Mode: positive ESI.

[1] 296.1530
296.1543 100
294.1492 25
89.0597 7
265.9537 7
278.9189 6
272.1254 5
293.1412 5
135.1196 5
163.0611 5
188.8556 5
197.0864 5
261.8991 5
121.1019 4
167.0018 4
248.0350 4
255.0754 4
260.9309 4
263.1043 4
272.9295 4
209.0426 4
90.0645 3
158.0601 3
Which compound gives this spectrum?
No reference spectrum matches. Formula: undetermined. Low-mass fragments fit 121.1019 C9H13+, 89.0597 C4H9O2+. Possible markers: 89.0597 (polyethylene glycol unit). Elutes at 173 s.

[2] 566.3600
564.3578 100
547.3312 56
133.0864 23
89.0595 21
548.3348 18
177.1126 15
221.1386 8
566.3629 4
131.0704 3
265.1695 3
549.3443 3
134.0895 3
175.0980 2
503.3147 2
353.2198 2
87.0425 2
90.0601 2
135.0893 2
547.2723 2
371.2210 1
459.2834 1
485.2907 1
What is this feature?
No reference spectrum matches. Formula: undetermined. Low-mass fragments fit 133.0864 C6H13O3+, 89.0595 C4H9O2+. Possible markers: 133.0864 (polyethylene glycol unit), 89.0595 (polyethylene glycol unit). Elutes at 175 s.

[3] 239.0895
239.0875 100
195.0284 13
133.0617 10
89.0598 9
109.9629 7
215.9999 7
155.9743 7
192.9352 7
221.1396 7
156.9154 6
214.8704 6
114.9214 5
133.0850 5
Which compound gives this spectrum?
The ion is C10H16NaO5+. Another ion of the same compound would help confirm this. Elutes at 167 s.

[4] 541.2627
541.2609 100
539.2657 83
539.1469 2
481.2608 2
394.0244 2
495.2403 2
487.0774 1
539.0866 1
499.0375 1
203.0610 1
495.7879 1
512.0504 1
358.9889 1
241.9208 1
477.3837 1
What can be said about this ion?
Tentative composition C22H46KO12+. Another ion of the same compound would help confirm this. Elutes at 169 s.

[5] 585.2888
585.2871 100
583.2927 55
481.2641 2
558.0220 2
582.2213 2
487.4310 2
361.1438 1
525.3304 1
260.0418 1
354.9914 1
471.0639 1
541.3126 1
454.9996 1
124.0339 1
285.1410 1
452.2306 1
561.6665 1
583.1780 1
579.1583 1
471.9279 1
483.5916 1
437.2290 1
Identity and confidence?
Tentative composition C24H50KO13+. A better scan would help confirm this. Elutes at 173 s.

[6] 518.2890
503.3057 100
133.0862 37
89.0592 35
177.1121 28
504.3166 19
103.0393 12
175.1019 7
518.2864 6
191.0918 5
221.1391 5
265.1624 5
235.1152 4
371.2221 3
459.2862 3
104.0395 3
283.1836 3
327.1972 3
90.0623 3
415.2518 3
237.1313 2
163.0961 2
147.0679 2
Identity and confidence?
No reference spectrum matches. Formula: undetermined. Low-mass fragments fit 133.0862 C6H13O3+, 103.0393 C4H7O3+, 89.0592 C4H9O2+. Possible markers: 133.0862 (polyethylene glycol unit), 89.0592 (polyethylene glycol unit). Elutes at 170 s.

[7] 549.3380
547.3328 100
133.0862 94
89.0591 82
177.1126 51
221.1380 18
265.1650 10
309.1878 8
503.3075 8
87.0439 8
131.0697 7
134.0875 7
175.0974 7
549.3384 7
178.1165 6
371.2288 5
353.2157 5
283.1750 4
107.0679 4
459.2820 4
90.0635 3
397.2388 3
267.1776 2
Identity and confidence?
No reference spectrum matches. Formula: undetermined. Low-mass fragments fit 133.0862 C6H13O3+, 89.0591 C4H9O2+, 87.0439 C4H7O2+. Possible markers: 133.0862 (polyethylene glycol unit), 89.0591 (polyethylene glycol unit). Elutes at 174 s.

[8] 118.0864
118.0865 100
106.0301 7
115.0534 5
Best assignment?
The ion is C5H12NO2+. Elutes at 172 s.

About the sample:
Organism: Homo sapiens
Mass spectrometer: maXis
Study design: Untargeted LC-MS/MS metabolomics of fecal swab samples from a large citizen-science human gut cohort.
Clinical group: healthy
Extract: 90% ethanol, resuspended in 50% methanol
Material: feces
Study: AmericanGut3K dataset
Accession: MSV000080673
